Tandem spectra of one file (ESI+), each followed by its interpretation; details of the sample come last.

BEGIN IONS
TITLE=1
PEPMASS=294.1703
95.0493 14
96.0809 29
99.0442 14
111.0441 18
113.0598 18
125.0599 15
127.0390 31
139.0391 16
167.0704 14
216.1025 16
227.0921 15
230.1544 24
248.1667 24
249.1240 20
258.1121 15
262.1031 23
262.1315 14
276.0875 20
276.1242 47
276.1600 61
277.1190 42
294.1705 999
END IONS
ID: Tentative composition C16H24NO4+. tR 2.6 min.
Annotated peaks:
- 294.1705 C16H24NO4+ precursor
- 276.1600 C16H22NO3+ (H2O lost)
- 230.1544 C15H20NO+ (CH2O2 + H2O lost)
- 216.1025 C13H14NO2+ (C3H10O2 lost)
- 167.0704 C9H11O3+ (C7H13NO lost)
- 139.0391 C7H7O3+ (C9H17NO lost)
- 127.0390 C6H7O3+ (C10H17NO lost)
- 125.0599 C7H9O2+ (C9H15NO2 lost)
- 113.0598 C6H9O2+ (C10H15NO2 lost)
- 111.0441 C6H7O2+ (C10H17NO2 lost)
- 99.0442 C5H7O2+ (C11H17NO2 lost)
- 96.0809 C6H10N+ (C10H14O4 lost)
- 95.0493 C6H7O+ (C10H17NO3 lost)

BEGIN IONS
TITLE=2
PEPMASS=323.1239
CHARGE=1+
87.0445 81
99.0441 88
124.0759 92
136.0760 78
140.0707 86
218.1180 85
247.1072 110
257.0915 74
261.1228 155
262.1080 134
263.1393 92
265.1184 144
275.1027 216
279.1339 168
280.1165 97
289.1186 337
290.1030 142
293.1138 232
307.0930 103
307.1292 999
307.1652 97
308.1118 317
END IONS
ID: Ion formula C15H19N2O6+; adduct and structure open. This scan alone may not settle the call. tR 2.5 min.

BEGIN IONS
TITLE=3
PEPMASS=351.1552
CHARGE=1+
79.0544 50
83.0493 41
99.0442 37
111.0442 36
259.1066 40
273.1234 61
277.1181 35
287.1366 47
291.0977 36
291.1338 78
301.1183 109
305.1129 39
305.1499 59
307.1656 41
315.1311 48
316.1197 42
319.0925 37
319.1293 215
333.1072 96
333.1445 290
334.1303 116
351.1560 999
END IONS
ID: Tentative composition C17H23N2O6+. tR 3.0 min.
Annotated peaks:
- 351.1560 C17H23N2O6+ precursor
- 333.1445 C17H21N2O5+ (H2O lost)
- 319.1293 C16H19N2O5+ (CH4O lost)
- 307.1656 C16H23N2O4+ (CO2 lost)
- 305.1499 C16H21N2O4+ (CH2O2 lost)
- 305.1129 C15H17N2O5+ (C2H6O lost)
- 301.1183 C16H17N2O4+ (CH6O2 lost)
- 291.1338 C15H19N2O4+ (C2H4O2 lost)
- 291.0977 C14H15N2O5+ (C3H8O lost)
- 287.1366 C13H21NO6+•
- 277.1181 C14H17N2O4+ (C3H6O2 lost)
- 273.1234 C15H17N2O3+ (C2H6O3 lost)
- 111.0442 C6H7O2+
- 99.0442 C5H7O2+
- 83.0493 C5H7O+
- 79.0544 C6H7+

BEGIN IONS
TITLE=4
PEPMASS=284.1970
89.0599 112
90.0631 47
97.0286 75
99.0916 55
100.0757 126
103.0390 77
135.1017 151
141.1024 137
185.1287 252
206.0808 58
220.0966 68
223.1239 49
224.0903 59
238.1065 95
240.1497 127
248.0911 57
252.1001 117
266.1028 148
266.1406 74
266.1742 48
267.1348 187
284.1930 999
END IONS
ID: Fragments with one fitting formula: 141.1024 C7H13N2O+, 135.1017 C6H15O3+, 103.0390 C4H7O3+, 100.0757 C5H10NO+, 99.0916 C5H11N2+, 97.0286 C5H5O2+, 89.0599 C4H9O2+. Commonly read as 89.0599 (polyethylene glycol unit), though other structures fit. tR 2.5 min.

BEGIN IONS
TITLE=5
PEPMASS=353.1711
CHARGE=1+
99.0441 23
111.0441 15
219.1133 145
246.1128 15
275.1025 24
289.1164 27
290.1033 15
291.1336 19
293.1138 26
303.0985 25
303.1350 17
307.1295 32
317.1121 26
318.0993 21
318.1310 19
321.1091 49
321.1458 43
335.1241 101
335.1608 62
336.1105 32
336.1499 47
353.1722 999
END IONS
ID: Likely formula C17H24N2O6 ([M+H]+, ion C17H25N2O6+). This scan alone may not settle the call. tR 2.9 min.
Annotated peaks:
- 353.1722 C17H25N2O6+ precursor
- 335.1608 C17H23N2O5+ (H2O lost)
- 321.1458 C16H21N2O5+ (CH4O lost)
- 307.1295 C15H19N2O5+ (C2H6O lost)
- 303.1350 C16H19N2O4+ (CH6O2 lost)
- 293.1138 C14H17N2O5+ (C3H8O lost)
- 291.1336 C15H19N2O4+ (C2H6O2 lost)
- 290.1033 C15H16NO5+ (C2H9NO lost)
- 275.1025 C14H15N2O4+ (C3H10O2 lost)
- 246.1128 C14H16NO3+ (C3H9NO3 lost)
- 219.1133 C12H15N2O2+ (C5H10O4 lost)
- 111.0441 C6H7O2+
- 99.0441 C5H7O2+

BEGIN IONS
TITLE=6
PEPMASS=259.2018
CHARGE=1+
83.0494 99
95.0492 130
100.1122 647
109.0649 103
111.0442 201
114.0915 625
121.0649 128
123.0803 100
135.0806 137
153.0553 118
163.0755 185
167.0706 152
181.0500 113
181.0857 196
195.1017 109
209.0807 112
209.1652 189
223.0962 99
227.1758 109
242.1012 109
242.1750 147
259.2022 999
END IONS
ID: Tentative composition C13H27N2O3+. tR 3.0 min.
Annotated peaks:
- 259.2022 C13H27N2O3+ precursor
- 242.1750 C13H24NO3+ (NH3 lost)
- 227.1758 C12H23N2O2+ (CH4O lost)
- 209.1652 C12H21N2O+ (CH6O2 lost)
- 135.0806 C9H11O+ (C4H16N2O2 lost)
- 123.0803 C8H11O+ (C5H16N2O2 lost)
- 121.0649 C8H9O+ (C5H18N2O2 lost)
- 114.0915 C6H12NO+ (C7H15NO2 lost)
- 111.0442 C6H7O2+ (C7H20N2O lost)
- 109.0649 C7H9O+ (C6H18N2O2 lost)
- 100.1122 C6H14N+ (C7H13NO3 lost)
- 95.0492 C6H7O+ (C7H20N2O2 lost)
- 83.0494 C5H7O+ (C8H20N2O2 lost)

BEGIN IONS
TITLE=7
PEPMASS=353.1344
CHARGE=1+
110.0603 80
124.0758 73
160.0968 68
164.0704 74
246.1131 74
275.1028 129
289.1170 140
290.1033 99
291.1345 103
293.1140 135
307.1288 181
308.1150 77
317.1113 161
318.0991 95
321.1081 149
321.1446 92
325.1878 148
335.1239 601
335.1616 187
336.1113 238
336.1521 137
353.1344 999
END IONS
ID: Tentative composition C16H21N2O7+. tR 2.4 min.
Annotated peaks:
- 353.1344 C16H21N2O7+ precursor
- 335.1239 C16H19N2O6+ (H2O lost)
- 321.1081 C15H17N2O6+ (CH4O lost)
- 307.1288 C15H19N2O5+ (CH2O2 lost)
- 293.1140 C14H17N2O5+ (C2H4O2 lost)
- 291.1345 C15H19N2O4+ (CH2O3 lost)
- 290.1033 C15H16NO5+ (CH5NO2 lost)
- 275.1028 C14H15N2O4+ (C2H6O3 lost)
- 246.1131 C14H16NO3+ (C2H5NO4 lost)
- 164.0704 C9H10NO2+ (C7H11NO5 lost)
- 160.0968 C7H14NO3+ (C9H7NO4 lost)
- 124.0758 C7H10NO+
- 110.0603 C6H8NO+

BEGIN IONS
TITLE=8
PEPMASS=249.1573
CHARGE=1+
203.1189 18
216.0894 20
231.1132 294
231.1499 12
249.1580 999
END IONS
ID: Ion formula C12H22N2NaO2+; adduct and structure open. Another ion of the same compound would help confirm this. tR 2.7 min.

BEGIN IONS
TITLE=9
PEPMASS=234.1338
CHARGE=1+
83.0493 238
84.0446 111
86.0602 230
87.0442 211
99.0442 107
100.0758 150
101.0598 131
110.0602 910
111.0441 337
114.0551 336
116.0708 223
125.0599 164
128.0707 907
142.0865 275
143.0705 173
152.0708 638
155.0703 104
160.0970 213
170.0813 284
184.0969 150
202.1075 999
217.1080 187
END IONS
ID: Tentatively N-(4-hydroxy-5,6-dimethoxy-2-methyloxan-3-yl)acetamide, COC1OC(C)C(NC(C)=O)C(O)C1OC or a related isomer (C10H19NO5, [M+H]+). Likely class: Organooxygen compounds. tR 2.4 min.
Annotated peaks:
- 217.1080 C10H17O5+ (NH3 lost)
- 202.1075 C9H16NO4+ (CH4O lost)
- 184.0969 C9H14NO3+ (CH6O2 lost)
- 170.0813 C8H12NO3+ (C2H8O2 lost)
- 160.0970 C7H14NO3+ (C3H6O2 lost)
- 155.0703 C8H11O3+ (C2H9NO2 lost)
- 152.0708 C8H10NO2+ (C2H10O3 lost)
- 143.0705 C7H11O3+ (C3H9NO2 lost)
- 142.0865 C7H12NO2+ (C3H8O3 lost)
- 128.0707 C6H10NO2+ (C4H10O3 lost)
- 125.0599 C7H9O2+ (C3H11NO3 lost)
- 116.0708 C5H10NO2+ (C5H10O3 lost)
- 114.0551 C5H8NO2+ (C5H12O3 lost)
- 111.0441 C6H7O2+ (C4H13NO3 lost)
- 110.0602 C6H8NO+ (C4H12O4 lost)
- 101.0598 C5H9O2+ (C5H11NO3 lost)
- 100.0758 C5H10NO+ (C5H10O4 lost)
- 99.0442 C5H7O2+ (C5H13NO3 lost)
- 87.0442 C4H7O2+ (C6H13NO3 lost)
- 86.0602 C4H8NO+ (C6H12O4 lost)
- 84.0446 C4H6NO+ (C6H14O4 lost)
- 83.0493 C5H7O+ (C5H13NO4 lost)

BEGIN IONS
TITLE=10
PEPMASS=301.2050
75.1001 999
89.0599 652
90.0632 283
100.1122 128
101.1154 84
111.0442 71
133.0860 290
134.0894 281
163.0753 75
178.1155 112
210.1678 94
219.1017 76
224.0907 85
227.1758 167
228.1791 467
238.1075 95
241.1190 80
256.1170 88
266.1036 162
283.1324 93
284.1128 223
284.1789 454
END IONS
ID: Neutral losses: NH3 to 284.1789. Fragments with one fitting formula: 100.1122 C6H14N+, 89.0599 C4H9O2+. Commonly read as 89.0599 (polyethylene glycol unit), though other structures fit. tR 2.9 min.

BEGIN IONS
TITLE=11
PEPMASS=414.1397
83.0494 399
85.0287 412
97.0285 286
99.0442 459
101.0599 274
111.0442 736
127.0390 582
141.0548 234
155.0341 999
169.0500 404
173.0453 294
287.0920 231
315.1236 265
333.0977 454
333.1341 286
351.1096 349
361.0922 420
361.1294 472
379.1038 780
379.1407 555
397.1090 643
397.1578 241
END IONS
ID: Likely formula C18H20O10 ([M+NH4]+, ion C18H24NO10+). tR 2.6 min.
Annotated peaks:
- 379.1038 C18H19O9+ (H2O + NH3 lost)
- 361.0922 C18H17O8+ (2 H2O + NH3 lost)
- 333.0977 C17H17O7+ (CH7NO3 lost)
- 287.0920 C16H15O5+ (C2H9NO5 lost)
- 173.0453 C7H9O5+
- 169.0500 C8H9O4+
- 155.0341 C7H7O4+
- 141.0548 C7H9O3+
- 127.0390 C6H7O3+
- 111.0442 C6H7O2+
- 101.0599 C5H9O2+
- 99.0442 C5H7O2+
- 97.0285 C5H5O2+
- 85.0287 C4H5O2+
- 83.0494 C5H7O+

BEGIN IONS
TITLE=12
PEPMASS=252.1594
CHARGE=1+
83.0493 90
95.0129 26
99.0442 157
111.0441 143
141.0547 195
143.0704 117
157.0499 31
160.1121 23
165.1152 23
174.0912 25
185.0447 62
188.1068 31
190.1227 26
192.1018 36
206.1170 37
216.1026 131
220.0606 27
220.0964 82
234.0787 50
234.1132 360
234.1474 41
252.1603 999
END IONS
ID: Tentative composition C14H22NO3+. tR 2.7 min.
Annotated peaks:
- 252.1603 C14H22NO3+ precursor
- 206.1170 C12H16NO2+ (C2H6O lost)
- 192.1018 C11H14NO2+ (C3H8O lost)
- 190.1227 C12H16NO+ (C2H6O2 lost)
- 188.1068 C12H14NO+ (C2H8O2 lost)
- 174.0912 C11H12NO+ (C3H10O2 lost)
- 160.1121 C11H14N+ (C3H8O3 lost)
- 143.0704 C7H11O3+ (C7H11N lost)
- 141.0547 C7H9O3+ (C7H13N lost)
- 111.0441 C6H7O2+ (C8H15NO lost)
- 99.0442 C5H7O2+ (C9H15NO lost)
- 95.0129 C5H3O2+ (C9H19NO lost)
- 83.0493 C5H7O+ (C9H15NO2 lost)

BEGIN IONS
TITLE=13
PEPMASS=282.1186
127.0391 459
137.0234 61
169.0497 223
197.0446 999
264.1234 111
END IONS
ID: Likely formula C10H16O8 ([M+NH4]+, ion C10H20NO8+). tR 2.6 min.
Annotated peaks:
- 197.0446 C9H9O5+ (CH11NO3 lost)
- 169.0497 C8H9O4+ (C2H11NO4 lost)
- 137.0234 C7H5O3+ (C3H15NO5 lost)
- 127.0391 C6H7O3+ (C4H13NO5 lost)

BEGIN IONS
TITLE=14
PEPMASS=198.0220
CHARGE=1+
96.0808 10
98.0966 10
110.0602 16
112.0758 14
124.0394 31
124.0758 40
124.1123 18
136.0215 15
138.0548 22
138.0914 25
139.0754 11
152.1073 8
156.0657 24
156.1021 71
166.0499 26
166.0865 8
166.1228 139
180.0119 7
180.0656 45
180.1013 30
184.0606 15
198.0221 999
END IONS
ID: Fragments with one fitting formula: 138.0548 C7H8NO2+, 124.0394 C6H6NO2+, 110.0602 C6H8NO+. tR 2.5 min.

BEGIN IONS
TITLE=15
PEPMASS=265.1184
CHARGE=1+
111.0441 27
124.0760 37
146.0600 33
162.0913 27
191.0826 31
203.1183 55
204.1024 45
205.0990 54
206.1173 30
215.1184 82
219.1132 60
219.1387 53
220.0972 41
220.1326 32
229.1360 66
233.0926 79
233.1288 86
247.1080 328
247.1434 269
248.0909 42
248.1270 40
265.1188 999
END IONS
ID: Ion formula C13H17N2O4+; adduct and structure open. tR 3.0 min.

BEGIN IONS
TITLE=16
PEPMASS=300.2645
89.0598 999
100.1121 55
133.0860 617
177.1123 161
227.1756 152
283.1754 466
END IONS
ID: Fragments with one fitting formula: 100.1121 C6H14N+, 89.0598 C4H9O2+. Commonly read as 89.0598 (polyethylene glycol unit), though other structures fit. tR 2.7 min.

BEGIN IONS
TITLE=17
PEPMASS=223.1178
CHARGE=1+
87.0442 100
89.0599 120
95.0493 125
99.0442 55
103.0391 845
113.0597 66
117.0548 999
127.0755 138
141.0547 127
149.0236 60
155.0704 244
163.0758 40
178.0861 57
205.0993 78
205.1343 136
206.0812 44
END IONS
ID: Tentative formulas, best first: C9H19O6+ 0.74. The first would be C9H18O6 as [M+H]+. Under C9H19O6+: fragments: 155.0704 C8H11O3+, 141.0547 C7H9O3+, 127.0755 C7H11O2+, 117.0548 C5H9O3+, 113.0597 C6H9O2+, 103.0391 C4H7O3+, 99.0442 C5H7O2+, 95.0493 C6H7O+, 89.0599 C4H9O2+, 87.0442 C4H7O2+. tR 2.6 min.

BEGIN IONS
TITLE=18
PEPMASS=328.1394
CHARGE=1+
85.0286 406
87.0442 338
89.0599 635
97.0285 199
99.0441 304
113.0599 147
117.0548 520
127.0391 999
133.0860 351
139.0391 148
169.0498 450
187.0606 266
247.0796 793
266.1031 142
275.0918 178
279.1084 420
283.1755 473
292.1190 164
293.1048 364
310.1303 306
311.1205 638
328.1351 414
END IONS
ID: Likely formula C15H21NO7 ([M+H]+, ion C15H22NO7+). tR 2.6 min.
Annotated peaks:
- 292.1190 C15H18NO5+ (2 H2O lost)
- 275.0918 C15H15O5+ (2 H2O + NH3 lost)
- 266.1031 C13H16NO5+ (C2H6O2 lost)
- 187.0606 C8H11O5+ (C7H11NO2 lost)
- 169.0498 C8H9O4+ (C7H13NO3 lost)
- 139.0391 C7H7O3+ (C8H15NO4 lost)
- 133.0860 C6H13O3+ (C9H9NO4 lost)
- 127.0391 C6H7O3+
- 117.0548 C5H9O3+
- 113.0599 C6H9O2+
- 99.0441 C5H7O2+
- 97.0285 C5H5O2+
- 89.0599 C4H9O2+
- 87.0442 C4H7O2+
- 85.0286 C4H5O2+

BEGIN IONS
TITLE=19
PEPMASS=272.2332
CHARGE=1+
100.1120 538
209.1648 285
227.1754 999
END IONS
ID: Neutral losses: C2H7N to 227.1754. Tentative formulas, best first: C14H30N3O2+ 0.83. The first would be C14H29N3O2 as [M+H]+. Under C14H30N3O2+: assigned ions: 227.1754 C12H23N2O2+, 209.1648 C12H21N2O+, 100.1120 C6H14N+. tR 2.7 min.

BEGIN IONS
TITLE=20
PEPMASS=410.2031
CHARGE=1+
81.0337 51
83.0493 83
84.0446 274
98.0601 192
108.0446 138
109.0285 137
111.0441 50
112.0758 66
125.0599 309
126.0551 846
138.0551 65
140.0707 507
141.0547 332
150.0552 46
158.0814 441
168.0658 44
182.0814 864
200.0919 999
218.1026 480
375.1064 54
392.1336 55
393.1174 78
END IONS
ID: Fragments with one fitting formula: 158.0814 C7H12NO3+, 141.0547 C7H9O3+, 140.0707 C7H10NO2+, 138.0551 C7H8NO2+, 126.0551 C6H8NO2+, 125.0599 C7H9O2+, 112.0758 C6H10NO+, 111.0441 C6H7O2+, 109.0285 C6H5O2+, 108.0446 C6H6NO+, 98.0601 C5H8NO+, 84.0446 C4H6NO+, 83.0493 C5H7O+, 81.0337 C5H5O+. Commonly read as 84.0446 (glutamate or glutamine fragment), though other structures fit. Tentative formulas, best first: C17H32NO10+ 0.32. tR 2.9 min.

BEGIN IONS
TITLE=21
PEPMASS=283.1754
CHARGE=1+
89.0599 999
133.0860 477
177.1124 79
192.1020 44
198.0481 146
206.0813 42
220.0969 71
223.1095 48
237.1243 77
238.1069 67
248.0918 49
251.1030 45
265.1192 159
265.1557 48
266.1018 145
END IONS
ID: Fragments with one fitting formula: 133.0860 C6H13O3+, 89.0599 C4H9O2+. Commonly read as 133.0860 (polyethylene glycol unit), 89.0599 (polyethylene glycol unit), though other structures fit. Tentative formulas, best first: C12H27O7+ 0.20. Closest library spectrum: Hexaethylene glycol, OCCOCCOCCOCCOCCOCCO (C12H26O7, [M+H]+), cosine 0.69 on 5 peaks; too weak to name it. tR 2.6 min.

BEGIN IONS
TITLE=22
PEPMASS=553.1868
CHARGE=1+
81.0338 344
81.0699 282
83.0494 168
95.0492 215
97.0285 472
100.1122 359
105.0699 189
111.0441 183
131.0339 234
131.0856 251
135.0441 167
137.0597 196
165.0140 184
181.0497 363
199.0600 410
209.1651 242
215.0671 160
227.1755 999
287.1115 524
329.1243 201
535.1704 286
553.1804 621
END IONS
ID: Fragments with one fitting formula: 131.0856 C10H11+, 131.0339 C5H7O4+, 111.0441 C6H7O2+, 105.0699 C8H9+, 100.1122 C6H14N+, 97.0285 C5H5O2+, 95.0492 C6H7O+, 83.0494 C5H7O+, 81.0699 C6H9+, 81.0338 C5H5O+. tR 2.7 min.

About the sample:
Source given for the study: Ocean Environmental Samples
MS platform: Q Exactive
Sample: method: Q Exactive
Title: 220420 CCEP2107Colimitation EnvMetabOrbi
Accession: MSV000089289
